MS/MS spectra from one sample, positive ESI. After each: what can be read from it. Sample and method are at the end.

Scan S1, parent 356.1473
very strong: 104.107 [C5H14NO+], 184.073 [C5H15NO4P+ loss of C8H12O4] | strong: 86.097 [C5H12N+] | medium: 60.081 [C3H10N+], 99.044 [C5H7O2+], 125.000 [C2H6O4P+], 356.147 [C13H27NO8P+ precursor]
Identity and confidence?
Tentatively the lipid LPC 5:1;O (C13H26NO8P, [M+H]+). tR 0.4 min.

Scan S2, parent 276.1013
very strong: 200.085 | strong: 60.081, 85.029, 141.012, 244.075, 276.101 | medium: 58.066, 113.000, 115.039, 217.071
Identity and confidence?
Mass differences fit CH4O to 244.075. Small ions: 115.039 C5H7O3+, 85.029 C4H5O2+, 60.081 C3H10N+, 58.066 C3H8N+. Candidate ion formulas, none certain: C10H18N3O4S+ (score 0.44, explains 80%). tR 0.4 min.

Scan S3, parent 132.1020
very strong: 86.097 [C5H12N+ loss of CH2O2] | strong: 90.055 [C3H8NO2+ loss of C3H6] | medium: 87.026
What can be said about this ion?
[M+H]+ of C6H13NO2; a weak lead is Leucine, CC(C)CC(N)C(=O)O or something close to it. Likely class: Carboxylic acids and derivatives. tR 0.4 min.
Possible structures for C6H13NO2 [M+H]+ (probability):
  Leucine, CC(C)CC(N)C(=O)O 55%
  Isoleucine, CCC(C)C(N)C(=O)O 6%
  other 39%

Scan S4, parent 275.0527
very strong: 113.000 [CH6O4P+ loss of C6H10O5], 200.085 | strong: 244.075 | medium: 60.081, 81.034 [C5H5O+ loss of C2H11O8P], 85.028 [C4H5O2+ loss of C3H11O7P], 109.028 [C6H5O2+ loss of CH11O7P], 125.071, 141.012, 275.051 [C7H16O9P+ precursor]
Best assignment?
Tentatively COP(=O)(O)OC1C(O)C(O)C(O)C(O)C1O (C7H15O9P, [M+H]+). tR 0.3 min.
Possible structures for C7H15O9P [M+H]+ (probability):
  COP(=O)(O)OC1C(O)C(O)C(O)C(O)C1O 54%
  O=P(O)(O)COC1OC(CO)C(O)C(O)C1O 3%
  other 43%

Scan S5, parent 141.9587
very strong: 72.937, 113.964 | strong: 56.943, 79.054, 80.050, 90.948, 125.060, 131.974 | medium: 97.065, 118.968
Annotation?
Likely inorganic or metal-containing ion. tR 0.3 min.

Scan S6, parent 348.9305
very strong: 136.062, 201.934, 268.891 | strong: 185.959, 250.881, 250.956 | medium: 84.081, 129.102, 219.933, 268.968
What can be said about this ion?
Likely inorganic or metal-containing ion. tR 0.3 min.

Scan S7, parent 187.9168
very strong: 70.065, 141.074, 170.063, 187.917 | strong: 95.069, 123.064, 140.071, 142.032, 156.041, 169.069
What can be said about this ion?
No annotation. tR 0.3 min.

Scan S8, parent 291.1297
very strong: 159.028 [C6H7O5+ loss of C4H12N4O] | strong: 70.065 [C4H8N+], 116.071 [C5H10NO2+ (*CCCC(N)C(=O)O)], 291.130 [C10H19N4O6+ precursor] | medium: 115.087 [C5H11N2O+ loss of C5H8N2O5], 133.097 [C5H13N2O2+ (*NCCCC(N)C(=O)O)], 159.077 [C6H11N2O3+ loss of C4H8N2O3], 176.067 [C5H10N3O4+ (*NC(=N)NC(CC(=O)O)C(=O)O)], 197.952, 268.891
Identity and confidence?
[M+H]+ of C10H18N4O6, probably Argininosuccinic acid, N=C(NCCCC(N)C(=O)O)NC(CC(=O)O)C(=O)O. Likely class: Carboxylic acids and derivatives. tR 0.3 min.
Possible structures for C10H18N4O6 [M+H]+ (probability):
  Argininosuccinic acid, N=C(NCCCC(N)C(=O)O)NC(CC(=O)O)C(=O)O 86%
  other 14%

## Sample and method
Organism: Mus musculus
MS platform: Q Exactive
Study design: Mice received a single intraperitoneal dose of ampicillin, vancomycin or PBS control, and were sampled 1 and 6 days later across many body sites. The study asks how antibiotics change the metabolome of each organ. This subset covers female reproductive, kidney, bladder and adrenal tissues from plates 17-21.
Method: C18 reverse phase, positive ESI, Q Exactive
Material: kidney
Extract: methanol-water (1:1)
Sex: female
Project: ABX 3D Mouse Plates 17-21
